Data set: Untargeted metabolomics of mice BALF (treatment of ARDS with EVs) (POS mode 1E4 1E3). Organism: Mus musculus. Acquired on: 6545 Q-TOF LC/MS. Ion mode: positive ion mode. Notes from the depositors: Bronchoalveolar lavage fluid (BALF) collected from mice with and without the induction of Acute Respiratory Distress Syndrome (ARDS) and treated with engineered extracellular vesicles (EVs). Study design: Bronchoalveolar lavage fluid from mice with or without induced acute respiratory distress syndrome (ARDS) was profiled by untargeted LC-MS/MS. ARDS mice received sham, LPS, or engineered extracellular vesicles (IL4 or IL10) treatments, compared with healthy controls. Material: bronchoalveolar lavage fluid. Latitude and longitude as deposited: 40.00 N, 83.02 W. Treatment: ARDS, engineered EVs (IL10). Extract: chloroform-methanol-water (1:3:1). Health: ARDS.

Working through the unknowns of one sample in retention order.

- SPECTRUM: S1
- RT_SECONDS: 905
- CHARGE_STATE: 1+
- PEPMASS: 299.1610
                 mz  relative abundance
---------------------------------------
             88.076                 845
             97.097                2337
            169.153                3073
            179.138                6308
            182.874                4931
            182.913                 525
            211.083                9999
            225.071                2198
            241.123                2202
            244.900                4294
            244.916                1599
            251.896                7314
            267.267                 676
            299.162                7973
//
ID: Best ion formula, uncertain: C17H24NaO3+. This ion alone may not settle the call. Some main peaks are unassigned, so the spectrum may be mixed.

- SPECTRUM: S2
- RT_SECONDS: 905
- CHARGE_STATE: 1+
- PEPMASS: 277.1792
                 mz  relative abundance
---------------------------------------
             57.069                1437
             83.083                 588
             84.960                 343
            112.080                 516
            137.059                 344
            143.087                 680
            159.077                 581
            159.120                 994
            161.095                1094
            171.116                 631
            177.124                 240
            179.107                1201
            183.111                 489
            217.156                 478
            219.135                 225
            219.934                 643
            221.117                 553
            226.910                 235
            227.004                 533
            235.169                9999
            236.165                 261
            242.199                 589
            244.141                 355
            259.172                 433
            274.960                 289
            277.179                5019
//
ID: Best ion formula, uncertain: C17H25O3+. This scan alone may not settle the call. (p = 0.85).
Peaks:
- 277.179 = precursor
- 235.169 = C15H23O2+ (C2H2O lost)
- 221.117 = C13H17O3+ (C4H8 lost)
- 179.107 = C11H15O2+ (C6H10O lost)
- 171.116 = C13H15+
- 161.095 = C11H13O+
- 57.069 = C4H9+

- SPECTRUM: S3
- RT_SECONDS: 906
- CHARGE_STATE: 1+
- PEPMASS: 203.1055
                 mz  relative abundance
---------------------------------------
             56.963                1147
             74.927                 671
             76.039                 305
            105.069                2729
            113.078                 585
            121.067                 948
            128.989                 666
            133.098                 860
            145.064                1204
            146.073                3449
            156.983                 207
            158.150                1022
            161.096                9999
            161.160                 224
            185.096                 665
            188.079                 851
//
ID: Likely formula C13H14O2 ([M+H]+, ion C13H15O2+). This scan alone may not settle the call. (p = 0.83).
Possible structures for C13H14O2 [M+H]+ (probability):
- octadecanoyl-[ACP], C=C(C)C1Cc2cc(C(C)=O)ccc2O1 (13%)
- [(6S)-2-bicyclo[4.4.1]undeca-1,3,7,9-tetraenyl] acetate, CC(=O)OC1=C2C=CC=CC(CC=C1)C2 (3%)
- something else (84%)
Peaks:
- 185.096 = C13H13O+ (H2O lost)
- 161.096 = C11H13O+ (C2H2O lost)
- 145.064 = C10H9O+ (C3H6O lost)
- 105.069 = C8H9+ (C5H6O2 lost)

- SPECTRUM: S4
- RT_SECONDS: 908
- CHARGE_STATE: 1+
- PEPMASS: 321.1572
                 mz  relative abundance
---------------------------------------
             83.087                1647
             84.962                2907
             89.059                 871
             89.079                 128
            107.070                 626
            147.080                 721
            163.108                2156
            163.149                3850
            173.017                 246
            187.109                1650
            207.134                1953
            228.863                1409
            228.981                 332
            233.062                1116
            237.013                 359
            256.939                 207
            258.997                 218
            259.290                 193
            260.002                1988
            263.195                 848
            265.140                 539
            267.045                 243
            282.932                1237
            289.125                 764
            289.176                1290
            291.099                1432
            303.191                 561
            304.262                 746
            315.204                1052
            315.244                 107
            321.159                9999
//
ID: Unknown.

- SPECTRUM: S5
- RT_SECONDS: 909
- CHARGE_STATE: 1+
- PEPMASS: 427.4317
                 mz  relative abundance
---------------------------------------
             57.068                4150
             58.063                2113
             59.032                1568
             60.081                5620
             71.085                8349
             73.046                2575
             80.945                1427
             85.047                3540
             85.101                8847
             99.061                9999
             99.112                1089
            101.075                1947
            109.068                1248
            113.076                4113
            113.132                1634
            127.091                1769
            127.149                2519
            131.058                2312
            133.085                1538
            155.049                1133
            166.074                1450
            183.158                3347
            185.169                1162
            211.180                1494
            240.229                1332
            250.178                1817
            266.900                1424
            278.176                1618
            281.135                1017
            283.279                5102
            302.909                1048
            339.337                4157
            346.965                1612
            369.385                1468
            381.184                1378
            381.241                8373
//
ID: No annotation.

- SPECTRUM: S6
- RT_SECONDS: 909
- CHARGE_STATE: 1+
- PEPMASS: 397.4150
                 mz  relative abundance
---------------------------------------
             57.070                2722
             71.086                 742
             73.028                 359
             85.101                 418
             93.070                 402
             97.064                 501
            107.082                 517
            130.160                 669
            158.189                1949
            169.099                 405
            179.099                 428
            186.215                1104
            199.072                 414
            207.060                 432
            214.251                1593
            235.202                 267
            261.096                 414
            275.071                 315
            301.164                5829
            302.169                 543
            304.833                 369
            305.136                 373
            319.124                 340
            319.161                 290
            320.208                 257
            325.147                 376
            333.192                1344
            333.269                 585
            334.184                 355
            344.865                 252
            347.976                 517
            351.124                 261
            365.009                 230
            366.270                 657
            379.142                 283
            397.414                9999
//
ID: Best ion formula, uncertain: C25H53N2O+. This scan alone may not settle the call.

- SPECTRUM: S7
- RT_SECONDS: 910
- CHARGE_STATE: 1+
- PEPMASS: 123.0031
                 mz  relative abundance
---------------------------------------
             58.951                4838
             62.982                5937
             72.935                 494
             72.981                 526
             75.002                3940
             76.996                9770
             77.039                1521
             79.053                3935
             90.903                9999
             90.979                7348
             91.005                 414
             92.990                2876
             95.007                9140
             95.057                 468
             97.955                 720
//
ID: Likely inorganic or metal-containing ion. This scan alone may not settle the call. (p = 0.66)

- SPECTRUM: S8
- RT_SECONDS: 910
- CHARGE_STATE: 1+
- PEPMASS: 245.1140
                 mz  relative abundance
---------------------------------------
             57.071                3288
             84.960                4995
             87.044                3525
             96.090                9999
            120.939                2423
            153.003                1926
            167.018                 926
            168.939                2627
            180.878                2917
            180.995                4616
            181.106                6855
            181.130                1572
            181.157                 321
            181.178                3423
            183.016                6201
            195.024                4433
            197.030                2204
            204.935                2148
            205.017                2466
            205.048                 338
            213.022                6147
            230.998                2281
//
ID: Not annotated.

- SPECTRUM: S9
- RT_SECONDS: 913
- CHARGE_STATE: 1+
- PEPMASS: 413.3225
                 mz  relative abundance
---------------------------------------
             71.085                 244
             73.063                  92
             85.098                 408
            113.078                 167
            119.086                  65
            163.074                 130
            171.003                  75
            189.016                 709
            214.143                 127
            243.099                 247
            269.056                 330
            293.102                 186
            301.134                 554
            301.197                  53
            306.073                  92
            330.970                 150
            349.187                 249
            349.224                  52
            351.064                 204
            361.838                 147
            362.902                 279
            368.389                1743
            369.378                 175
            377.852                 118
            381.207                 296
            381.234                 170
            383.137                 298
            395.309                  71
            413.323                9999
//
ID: Best ion formula, uncertain: C22H46NaO5+. This ion alone may not settle the call.

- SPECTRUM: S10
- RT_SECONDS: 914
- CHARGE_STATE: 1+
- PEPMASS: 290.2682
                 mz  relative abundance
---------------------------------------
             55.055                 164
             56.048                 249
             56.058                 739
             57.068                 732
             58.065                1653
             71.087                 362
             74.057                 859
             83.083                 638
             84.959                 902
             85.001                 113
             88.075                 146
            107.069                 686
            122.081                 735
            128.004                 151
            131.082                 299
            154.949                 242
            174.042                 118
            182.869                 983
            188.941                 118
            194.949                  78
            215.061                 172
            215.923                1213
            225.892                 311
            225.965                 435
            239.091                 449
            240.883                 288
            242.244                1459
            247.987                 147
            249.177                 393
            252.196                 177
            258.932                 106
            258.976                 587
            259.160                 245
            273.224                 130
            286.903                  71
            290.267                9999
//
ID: Best ion formula, uncertain: C16H36NO3+.

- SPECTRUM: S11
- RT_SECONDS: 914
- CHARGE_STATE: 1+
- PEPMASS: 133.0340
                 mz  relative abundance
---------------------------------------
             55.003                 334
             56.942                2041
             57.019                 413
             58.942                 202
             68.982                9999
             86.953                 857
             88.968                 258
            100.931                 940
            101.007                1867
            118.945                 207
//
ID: Reads as magnesium adduct ion (MgC3H9O4+). (p = 0.74)

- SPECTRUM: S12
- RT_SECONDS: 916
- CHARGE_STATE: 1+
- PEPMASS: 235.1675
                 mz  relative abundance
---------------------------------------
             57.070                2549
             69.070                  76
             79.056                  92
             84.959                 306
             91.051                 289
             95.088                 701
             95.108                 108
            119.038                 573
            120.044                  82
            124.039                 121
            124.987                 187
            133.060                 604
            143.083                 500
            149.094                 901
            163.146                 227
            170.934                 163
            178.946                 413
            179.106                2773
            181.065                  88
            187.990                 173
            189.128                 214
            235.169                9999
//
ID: Best ion formula, uncertain: C15H23O2+. (p = 0.79).
Peaks:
- 235.169 = precursor
- 189.128 = C13H17O+ (C2H6O lost)
- 179.106 = C11H15O2+ (C4H8 lost)
- 57.070 = C4H9+

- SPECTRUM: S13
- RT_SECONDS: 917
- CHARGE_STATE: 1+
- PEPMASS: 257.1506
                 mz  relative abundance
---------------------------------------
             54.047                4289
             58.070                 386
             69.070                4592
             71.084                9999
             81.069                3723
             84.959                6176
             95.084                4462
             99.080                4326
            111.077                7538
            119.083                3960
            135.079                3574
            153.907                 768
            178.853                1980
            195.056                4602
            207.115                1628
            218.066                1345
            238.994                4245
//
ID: Best ion formula, uncertain: C15H22NaO2+. This ion alone may not settle the call. (p = 0.77).
Peaks:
- 135.079 = C9H11O+
- 111.077 = C5H12NaO+
- 99.080 = C6H11O+
- 95.084 = C7H11+
- 71.084 = C5H11+
- 69.070 = C5H9+

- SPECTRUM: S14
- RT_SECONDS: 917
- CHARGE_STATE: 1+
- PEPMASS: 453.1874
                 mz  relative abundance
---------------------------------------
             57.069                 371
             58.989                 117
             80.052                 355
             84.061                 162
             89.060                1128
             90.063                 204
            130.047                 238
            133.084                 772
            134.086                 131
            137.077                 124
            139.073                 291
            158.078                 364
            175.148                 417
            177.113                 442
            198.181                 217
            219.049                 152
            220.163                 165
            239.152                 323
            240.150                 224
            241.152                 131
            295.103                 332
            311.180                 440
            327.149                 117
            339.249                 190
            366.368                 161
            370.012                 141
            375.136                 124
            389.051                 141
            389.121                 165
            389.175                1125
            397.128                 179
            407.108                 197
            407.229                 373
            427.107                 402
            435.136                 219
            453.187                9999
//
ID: Best ion formula, uncertain: C24H30NaO7+.

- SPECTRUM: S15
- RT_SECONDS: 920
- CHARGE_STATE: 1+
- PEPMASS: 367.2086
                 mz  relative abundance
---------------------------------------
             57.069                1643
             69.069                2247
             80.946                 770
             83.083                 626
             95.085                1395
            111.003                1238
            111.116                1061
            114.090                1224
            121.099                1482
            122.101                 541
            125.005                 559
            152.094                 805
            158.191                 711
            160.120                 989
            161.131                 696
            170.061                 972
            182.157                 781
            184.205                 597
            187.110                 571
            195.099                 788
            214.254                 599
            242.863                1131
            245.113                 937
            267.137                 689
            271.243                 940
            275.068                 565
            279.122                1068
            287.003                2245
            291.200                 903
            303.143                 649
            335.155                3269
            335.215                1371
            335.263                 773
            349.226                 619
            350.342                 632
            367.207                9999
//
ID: No annotation.

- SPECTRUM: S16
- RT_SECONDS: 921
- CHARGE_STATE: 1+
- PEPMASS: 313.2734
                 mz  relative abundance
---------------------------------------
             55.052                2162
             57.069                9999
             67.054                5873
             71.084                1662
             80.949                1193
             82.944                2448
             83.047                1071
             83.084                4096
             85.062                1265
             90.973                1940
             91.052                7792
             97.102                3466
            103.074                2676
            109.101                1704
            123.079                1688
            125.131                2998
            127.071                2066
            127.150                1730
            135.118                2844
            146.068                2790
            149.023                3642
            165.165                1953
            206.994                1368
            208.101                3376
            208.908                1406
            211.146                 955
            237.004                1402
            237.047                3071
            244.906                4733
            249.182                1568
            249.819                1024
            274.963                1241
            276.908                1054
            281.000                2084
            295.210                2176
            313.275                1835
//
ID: Best ion formula, uncertain: C19H37O3+. Some main peaks are unassigned, so the spectrum may be mixed.
